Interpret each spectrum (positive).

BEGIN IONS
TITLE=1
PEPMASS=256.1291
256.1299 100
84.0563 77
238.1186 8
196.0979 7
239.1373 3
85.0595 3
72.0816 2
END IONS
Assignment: Peaks explained: 238.1186 C11H16N3O3+, 84.0563 C3H6N3+. Tentative composition C11H18N3O4+. Confidence 0.52. CE 27.5.

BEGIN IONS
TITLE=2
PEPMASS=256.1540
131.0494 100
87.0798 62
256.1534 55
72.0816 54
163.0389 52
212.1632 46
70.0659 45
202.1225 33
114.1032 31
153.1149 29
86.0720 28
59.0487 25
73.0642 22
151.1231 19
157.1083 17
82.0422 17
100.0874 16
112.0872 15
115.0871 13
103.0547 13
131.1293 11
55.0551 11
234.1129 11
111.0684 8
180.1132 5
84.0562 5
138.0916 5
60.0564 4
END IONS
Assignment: Neutral losses: 3 H2O to 202.1225. Low-mass fragments fit 151.1231 C9H15N2+, 114.1032 C5H12N3+, 112.0872 C5H10N3+, 100.0874 C4H10N3+, 59.0487 C3H7O+. CE 27.5.

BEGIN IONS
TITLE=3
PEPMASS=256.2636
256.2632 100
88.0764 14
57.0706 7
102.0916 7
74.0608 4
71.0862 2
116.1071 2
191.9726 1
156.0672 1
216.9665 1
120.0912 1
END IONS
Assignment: Fragment formulas: 88.0764 C4H10NO+, 57.0706 C4H9+. [M+H]+ of C16H33NO; probably Palmitamide, CCCCCCCCCCCCCCCC(N)=O or a near isomer. Class: Fatty Acyls. Confidence 0.85. CE 27.5.
Possible structures for C16H33NO [M+H]+ (probability): Palmitamide, CCCCCCCCCCCCCCCC(N)=O (0.85); none of these (0.15)

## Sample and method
Species named by the depositors: Selaginella moellendorffii
MS platform: Q Exactive
Data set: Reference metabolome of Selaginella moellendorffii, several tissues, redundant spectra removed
